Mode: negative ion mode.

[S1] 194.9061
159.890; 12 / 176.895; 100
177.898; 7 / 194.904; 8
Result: Likely inorganic or metal-containing ion. (p = 0.80). Retention 0.1 min.

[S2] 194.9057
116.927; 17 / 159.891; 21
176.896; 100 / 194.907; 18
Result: Likely inorganic or metal-containing ion. (p = 0.80). Retention 0.2 min.

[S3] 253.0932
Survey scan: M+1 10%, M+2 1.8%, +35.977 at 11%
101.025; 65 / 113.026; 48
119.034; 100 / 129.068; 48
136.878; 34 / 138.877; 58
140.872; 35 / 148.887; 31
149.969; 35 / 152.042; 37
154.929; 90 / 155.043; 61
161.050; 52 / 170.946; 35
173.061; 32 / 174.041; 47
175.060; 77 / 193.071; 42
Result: Composition C9H17O8-; not identified further. Some main peaks are unassigned, so the spectrum may be mixed. Retention 0.4 min.

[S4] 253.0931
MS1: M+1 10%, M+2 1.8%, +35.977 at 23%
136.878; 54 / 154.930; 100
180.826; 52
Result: Best ion formula, uncertain: C9H17O8-. Some main peaks are unassigned, so the spectrum may be mixed. Retention 0.5 min.

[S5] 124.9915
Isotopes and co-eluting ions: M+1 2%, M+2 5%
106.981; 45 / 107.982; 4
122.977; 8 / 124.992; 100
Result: [M-H]- of C2H6O4S, probably Isethionic acid, O=S(=O)(O)CCO. (p = 0.73). Retention 0.5 min.
Structure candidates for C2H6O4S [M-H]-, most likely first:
  Isethionic acid, O=S(=O)(O)CCO 0.73
  other 0.27
Peak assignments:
  106.981 C2H3O3S- (loss of H2O)
  124.992 C2H5O4S- precursor

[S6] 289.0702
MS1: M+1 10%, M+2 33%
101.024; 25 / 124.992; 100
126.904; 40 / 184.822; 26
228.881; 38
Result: Composition C9H18ClO8-; not identified further. This ion alone may not settle the call. Some main peaks are unassigned, so the spectrum may be mixed. Retention 0.5 min.

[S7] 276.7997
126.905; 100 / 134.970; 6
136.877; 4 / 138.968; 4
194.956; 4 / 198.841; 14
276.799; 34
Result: Likely inorganic or metal-containing ion. This scan alone may not settle the call. (p = 0.78). Retention 0.6 min.

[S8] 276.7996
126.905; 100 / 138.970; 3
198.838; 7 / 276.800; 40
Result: Likely inorganic or metal-containing ion. This scan alone may not settle the call. (p = 0.78). Retention 0.6 min.

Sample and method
Sample origin: Asparagopsis taxiformis
Instrument: Bruker timsTOF
Study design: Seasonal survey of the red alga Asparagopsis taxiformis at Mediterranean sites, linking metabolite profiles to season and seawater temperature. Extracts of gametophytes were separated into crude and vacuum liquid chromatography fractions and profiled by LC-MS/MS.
Sampling year: 2021
Material: gametophyte thalli
Time: Winter
Extract: crude extract
Sample metadata: month: 12
Title: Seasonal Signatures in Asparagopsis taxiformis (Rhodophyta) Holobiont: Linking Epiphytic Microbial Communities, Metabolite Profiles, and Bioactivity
